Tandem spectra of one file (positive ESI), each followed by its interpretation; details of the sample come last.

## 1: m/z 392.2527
57.070 102 [C4H9+]
70.065 108 [C4H8N+]
71.086 129 [C5H11+]
72.081 111 [C4H10N+]
81.070 170 [C6H9+]
84.081 98 [C5H10N+]
86.097 999 [C5H12N+]
93.070 99 [C7H9+]
95.085 98 [C7H11+]
120.081 616 [C8H10N+]
121.101 90 [C9H13+]
149.023 879 [C8H5O3+]
150.027 112
199.180 305 [C11H23N2O+]
227.175 126 [C12H23N2O2+]
233.165 345 [C14H21N2O+]
375.264 98
392.247 287
Identity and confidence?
[M+H]+ of C21H33N3O4; a weak lead is Leu-Ile-Phe, CCC(C)C(NC(=O)C(N)CC(C)C)C(=O)NC(Cc1ccccc1)C(=O)O or something close to it. Estimated probability 0.52. It comes off at 176 s.

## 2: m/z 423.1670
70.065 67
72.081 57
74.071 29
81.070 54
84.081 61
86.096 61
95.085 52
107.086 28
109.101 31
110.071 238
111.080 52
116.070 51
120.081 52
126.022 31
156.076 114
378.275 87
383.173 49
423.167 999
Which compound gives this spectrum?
By mass alone: 156.076 C6H10N3O2+, 120.081 C8H10N+, 116.070 C5H10NO2+, 109.101 C8H13+, 107.086 C8H11+, 95.085 C7H11+, 86.096 C5H12N+, 84.081 C5H10N+, 81.070 C6H9+, 74.071 C2H8N3+, 72.081 C4H10N+, 70.065 C4H8N+. It comes off at 178 s.

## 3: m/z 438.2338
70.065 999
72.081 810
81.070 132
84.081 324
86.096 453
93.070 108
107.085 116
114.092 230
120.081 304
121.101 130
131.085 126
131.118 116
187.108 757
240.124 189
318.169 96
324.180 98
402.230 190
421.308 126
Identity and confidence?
By mass alone: 131.085 C10H11+, 121.101 C9H13+, 120.081 C8H10N+, 114.092 C6H12NO+, 107.085 C8H11+, 93.070 C7H9+, 86.096 C5H12N+, 84.081 C5H10N+, 81.070 C6H9+, 72.081 C4H10N+, 70.065 C4H8N+. It comes off at 182 s.

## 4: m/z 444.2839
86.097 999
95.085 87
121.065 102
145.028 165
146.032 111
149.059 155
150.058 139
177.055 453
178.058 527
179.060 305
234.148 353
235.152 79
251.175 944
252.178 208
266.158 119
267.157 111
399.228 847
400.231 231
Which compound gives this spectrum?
Precursor loses C2H7N to 399.228. By mass alone: 95.085 C7H11+, 86.097 C5H12N+. It comes off at 190 s.

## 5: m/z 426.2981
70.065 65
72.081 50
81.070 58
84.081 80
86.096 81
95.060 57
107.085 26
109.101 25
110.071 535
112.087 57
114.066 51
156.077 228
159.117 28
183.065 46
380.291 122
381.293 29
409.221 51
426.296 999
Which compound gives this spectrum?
Precursor loses CH2O2 to 380.291. By mass alone: 159.117 C12H15+, 95.060 C5H7N2+, 86.096 C5H12N+, 84.081 C5H10N+, 81.070 C6H9+, 72.081 C4H10N+, 70.065 C4H8N+. Candidate ion formulas, none certain: C22H40N3O5+ 0.26. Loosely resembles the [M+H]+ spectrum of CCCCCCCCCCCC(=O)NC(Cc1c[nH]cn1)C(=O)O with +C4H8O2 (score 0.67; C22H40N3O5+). It comes off at 191 s.

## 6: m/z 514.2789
85.065 61 [C5H9O+]
86.096 65 [C5H12N+]
93.070 61 [C7H9+]
95.085 64 [C7H11+]
126.022 999 [C2H8NO3S+]
145.101 61 [C11H13+]
159.117 61 [C12H15+]
208.063 85 [C7H14NO4S+]
209.132 66 [C16H17+]
227.143 70 [C16H19O+]
317.225 103 [C24H29+]
335.236 340 [C24H31O+]
336.239 98
353.248 183 [C24H33O2+]
460.251 117 [C26H38NO4S+ loss of 3 H2O]
478.262 208 [C26H40NO5S+ loss of 2 H2O]
479.263 69
496.270 83 [C26H42NO6S+ loss of H2O]
Best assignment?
[M+H]+ of C26H43NO7S; best candidate, uncertain: 7-oxo-taurodeoxycholate, CC(CCC(=O)NCCS(=O)(=O)O)C1CCC2C3C(=O)CC4CC(O)CCC4(C)C3CC(O)C12C. Estimated probability 0.52. It comes off at 195 s.
Candidates for C26H43NO7S [M+H]+, with the chance of each: 7-oxo-taurodeoxycholate, CC(CCC(=O)NCCS(=O)(=O)O)C1CCC2C3C(=O)CC4CC(O)CCC4(C)C3CC(O)C12C: 0.52; something else: 0.48

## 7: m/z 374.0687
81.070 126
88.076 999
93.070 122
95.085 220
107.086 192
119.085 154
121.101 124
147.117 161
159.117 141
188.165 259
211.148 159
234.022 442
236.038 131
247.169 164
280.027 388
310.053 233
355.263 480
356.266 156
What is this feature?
Precursor loses CH2O2 + H2O to 310.053. By mass alone: 159.117 C12H15+, 147.117 C11H15+, 121.101 C9H13+, 119.085 C9H11+, 107.086 C8H11+, 95.085 C7H11+, 93.070 C7H9+, 88.076 C4H10NO+, 81.070 C6H9+. It comes off at 203 s.

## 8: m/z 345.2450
81.070 545 [C6H9+]
93.070 270 [C7H9+]
95.086 414 [C7H11+]
107.086 395 [C8H11+]
109.101 319 [C8H13+]
119.086 282 [C9H11+]
121.101 999 [C9H13+]
125.096 336 [C8H13O+]
131.085 343 [C10H11+]
139.112 301 [C9H15O+]
147.117 358 [C11H15+]
159.117 341 [C12H15+]
203.127 325
253.194 404 [C19H25+ loss of C3H8O3]
273.184 520 [C18H25O2+ loss of C4H8O]
291.195 669 [C18H27O3+ loss of C4H6]
293.212 402 [C18H29O3+ loss of C4H4]
327.232 393 [C22H31O2+ loss of H2O]
Which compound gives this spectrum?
Tentative composition C22H33O3+. Estimated probability 0.77. It comes off at 209 s.

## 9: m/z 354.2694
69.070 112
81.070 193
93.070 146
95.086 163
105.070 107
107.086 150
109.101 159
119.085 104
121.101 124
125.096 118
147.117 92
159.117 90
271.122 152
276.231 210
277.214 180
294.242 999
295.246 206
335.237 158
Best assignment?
By mass alone: 147.117 C11H15+, 121.101 C9H13+, 119.085 C9H11+, 109.101 C8H13+, 107.086 C8H11+, 105.070 C8H9+, 95.086 C7H11+, 93.070 C7H9+, 81.070 C6H9+, 69.070 C5H9+. It comes off at 216 s.

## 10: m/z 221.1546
58.066 328
81.070 360 [C6H9+]
90.977 192
93.070 217 [C7H9+]
95.086 251 [C7H11+]
105.070 295 [C8H9+]
107.086 302 [C8H11+]
109.065 364 [C7H9O+]
119.049 423 [C8H7O+]
123.080 223 [C8H11O+ loss of C6H10O]
143.086 249 [C11H11+ loss of C3H10O2]
161.133 227 [C12H17+ loss of C2H4O2]
163.039 200
175.148 484 [C13H19+ loss of CH2O2]
178.122 418
185.133 999 [C14H17+ loss of 2 H2O]
203.143 407 [C14H19O+ loss of H2O]
221.154 661 [C14H21O2+ (precursor)]
Which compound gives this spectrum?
C14H21O2+; most likely C14H20O2 as [M+H]+. No structure assigned. Estimated probability 0.70. It comes off at 217 s.

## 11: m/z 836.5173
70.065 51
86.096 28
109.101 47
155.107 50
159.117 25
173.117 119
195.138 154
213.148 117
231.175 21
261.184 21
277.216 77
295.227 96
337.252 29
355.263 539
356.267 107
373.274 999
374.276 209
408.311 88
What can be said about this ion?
By mass alone: 173.117 C9H17O3+, 155.107 C9H15O2+, 70.065 C4H8N+. It comes off at 227 s.

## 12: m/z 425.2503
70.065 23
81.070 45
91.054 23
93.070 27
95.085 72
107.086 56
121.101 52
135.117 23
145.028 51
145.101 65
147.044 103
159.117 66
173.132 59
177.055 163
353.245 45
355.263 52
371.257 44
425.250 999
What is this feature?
By mass alone: 173.132 C13H17+, 159.117 C12H15+, 145.101 C11H13+, 135.117 C10H15+, 121.101 C9H13+, 107.086 C8H11+, 95.085 C7H11+, 93.070 C7H9+, 91.054 C7H7+, 81.070 C6H9+, 70.065 C4H8N+. It comes off at 229 s.

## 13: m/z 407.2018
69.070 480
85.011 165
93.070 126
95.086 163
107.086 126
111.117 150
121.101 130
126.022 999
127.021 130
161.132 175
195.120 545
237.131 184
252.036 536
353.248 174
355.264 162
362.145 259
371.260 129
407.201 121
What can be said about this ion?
Tentative composition C20H32NaO7+. This ion alone may not settle the call. Much of the strong signal is not assigned to this ion. It comes off at 235 s.

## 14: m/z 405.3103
81.070 76 [C6H9+]
93.070 31 [C7H9+]
95.085 77 [C7H11+]
107.086 53 [C8H11+]
109.101 56 [C8H13+]
121.101 52 [C9H13+]
123.055 31 [C6H7N2O+]
132.066 32 [C5H10NO3+]
133.101 32 [C10H13+]
137.046 49
145.101 31 [C11H13+]
189.112 31
243.137 30
351.232 81
369.242 108
387.254 71
388.254 32
405.309 999 [C22H42N2NaO3+ (precursor)]
Which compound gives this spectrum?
C22H42N2NaO3+; most likely C22H42N2O3 as [M+Na]+. No structure assigned. This ion alone may not settle the call. Estimated probability 0.85. It comes off at 238 s.

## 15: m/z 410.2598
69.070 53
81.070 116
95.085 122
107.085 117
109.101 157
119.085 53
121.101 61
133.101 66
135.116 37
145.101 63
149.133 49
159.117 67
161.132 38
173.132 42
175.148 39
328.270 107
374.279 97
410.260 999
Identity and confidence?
By mass alone: 173.132 C13H17+, 161.132 C12H17+, 159.117 C12H15+, 149.133 C11H17+, 145.101 C11H13+, 135.116 C10H15+, 133.101 C10H13+, 121.101 C9H13+, 119.085 C9H11+, 109.101 C8H13+, 107.085 C8H11+, 95.085 C7H11+, 81.070 C6H9+, 69.070 C5H9+. It comes off at 266 s.

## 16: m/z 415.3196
81.070 198 [C6H9+]
95.085 218 [C7H11+]
105.070 123 [C8H9+]
107.086 194 [C8H11+]
109.101 145 [C8H13+]
118.086 999
119.086 65 [C9H11+]
121.101 141 [C9H13+]
133.101 126 [C10H13+]
135.117 154 [C10H15+]
145.101 124 [C11H13+]
147.117 197 [C11H15+]
159.117 183 [C12H15+]
161.133 126 [C12H17+]
357.278 102 [C24H37O2+ loss of C3H6O]
397.310 444 [C27H41O2+ loss of H2O]
398.313 185
415.320 241 [C27H43O3+ (precursor)]
Identity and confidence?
Ion formula C27H43O3+; adduct and structure open. This scan alone may not settle the call. Estimated probability 0.95. It comes off at 269 s.

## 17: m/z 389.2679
81.070 392 [C6H9+]
93.070 204 [C7H9+]
95.086 422 [C7H11+]
97.065 628 [C6H9O+]
107.085 271 [C8H11+]
109.065 573 [C7H9O+]
109.101 368 [C8H13+]
121.101 221 [C9H13+]
133.101 259 [C10H13+]
147.117 240 [C11H15+]
159.117 254 [C12H15+]
173.117 209 [C9H17O3+]
195.138 288 [C12H19O2+]
335.236 396 [C24H31O+ loss of 3 H2O]
353.248 999 [C24H33O2+ loss of 2 H2O]
354.251 394
371.259 580 [C24H35O3+ loss of H2O]
389.268 638 [C24H37O4+ (precursor)]
What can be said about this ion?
Likely 7alpha-hydroxy-3-oxochol-4-en-24-oate, CC(CCC(=O)O)C1CCC2C3C(O)CC4=CC(=O)CCC4(C)C3CCC12C or a close isomer (C24H36O4, [M+H]+). Estimated probability 0.79. It comes off at 271 s.
Candidates for C24H36O4 [M+H]+, with the chance of each: 7alpha-hydroxy-3-oxochol-4-en-24-oate, CC(CCC(=O)O)C1CCC2C3C(O)CC4=CC(=O)CCC4(C)C3CCC12C: 0.42; 6beta-Hydroxy-3-oxochol-4-en-24-oic Acid, CC(CCC(=O)O)C1CCC2C3CC(O)C4=CC(=O)CCC4(C)C3CCC12C: 0.05; CC(CCC(=O)O)C1CCC2C3CCC4=CC(=O)CCC4(C)C3(O)CCC12C: 0.04; something else: 0.49

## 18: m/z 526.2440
81.070 48 [C6H9+]
93.070 32
95.085 55 [C7H11+]
107.086 42 [C8H11+]
109.101 41 [C8H13+]
119.086 34
123.117 63 [C9H15+]
126.022 117 [C2H8NO3S+]
140.068 54
151.075 63 [C9H11O2+]
161.132 27
169.086 36
181.086 29
197.081 999 [C10H13O4+]
198.084 105
208.064 28
231.101 43 [C14H15O3+]
237.112 73 [C13H17O4+]
What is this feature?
Tentative composition C26H40NO8S+. This scan alone may not settle the call. Estimated probability 0.58. It comes off at 272 s.

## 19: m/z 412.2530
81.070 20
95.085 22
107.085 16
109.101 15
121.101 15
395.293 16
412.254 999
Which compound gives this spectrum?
Tentative composition C24H36NaO4+. The selected precursor is its M+1 isotope peak. Estimated probability 0.65. It comes off at 287 s.

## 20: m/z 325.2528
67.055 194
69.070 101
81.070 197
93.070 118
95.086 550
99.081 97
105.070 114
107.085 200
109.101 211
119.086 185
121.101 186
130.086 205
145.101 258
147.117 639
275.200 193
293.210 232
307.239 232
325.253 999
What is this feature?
By mass alone: 147.117 C11H15+, 145.101 C11H13+, 121.101 C9H13+, 119.086 C9H11+, 109.101 C8H13+, 107.085 C8H11+, 105.070 C8H9+, 99.081 C6H11O+, 95.086 C7H11+, 93.070 C7H9+, 81.070 C6H9+, 69.070 C5H9+, 67.055 C5H7+. It comes off at 288 s.

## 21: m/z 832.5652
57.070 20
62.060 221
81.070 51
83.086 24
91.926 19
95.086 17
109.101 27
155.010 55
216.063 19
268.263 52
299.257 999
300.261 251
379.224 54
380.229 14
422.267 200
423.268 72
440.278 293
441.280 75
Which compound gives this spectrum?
By mass alone: 81.070 C6H9+, 62.060 C2H8NO+. It comes off at 298 s.

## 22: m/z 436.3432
67.055 527 [C5H7+]
69.070 583 [C5H9+]
81.070 999 [C6H9+]
91.054 440 [C7H7+]
93.070 399 [C7H9+]
95.086 821 [C7H11+]
105.070 466 [C8H9+]
107.085 774 [C8H11+]
109.101 661 [C8H13+]
119.086 695 [C9H11+]
121.101 393 [C9H13+]
131.085 585 [C10H11+]
135.117 494 [C10H15+]
145.101 572 [C11H13+]
158.092 453
159.117 399 [C12H15+]
187.148 417 [C14H19+]
199.148 487 [C15H19+]
Which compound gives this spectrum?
Ion formula C26H46NO4+; adduct and structure open. This scan alone may not settle the call. Estimated probability 0.98. It comes off at 298 s.

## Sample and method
Source: Mus musculus
Acquired on: Q Exactive
Study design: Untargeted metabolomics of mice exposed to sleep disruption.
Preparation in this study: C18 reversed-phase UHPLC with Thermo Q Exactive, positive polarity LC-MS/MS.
Treatment: sleep disruption (group not specified)
Strain: C57BL/6N
Method: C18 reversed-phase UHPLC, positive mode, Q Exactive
Study: ONR MouseStudy
Keywords: Sleep disruption
